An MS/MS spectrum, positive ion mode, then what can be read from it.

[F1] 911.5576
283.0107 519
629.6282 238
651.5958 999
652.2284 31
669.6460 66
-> C49H84O13P+; most likely C49H83O13P as [M+H]+. No structure assigned. This scan alone may not settle the call. (p = 0.87). It comes off at 3092 s.

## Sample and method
Organism: Homo sapiens
Mass spectrometer: LTQ Orbitrap Velos
Study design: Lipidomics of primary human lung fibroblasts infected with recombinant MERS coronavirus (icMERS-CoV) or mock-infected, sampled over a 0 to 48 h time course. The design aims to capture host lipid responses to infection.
This injection: method: lipidomics LC-MS/MS, HSST3 column, positive mode; treatment: mock infection (control); time: 24 h; material: primary lung fibroblasts
Study: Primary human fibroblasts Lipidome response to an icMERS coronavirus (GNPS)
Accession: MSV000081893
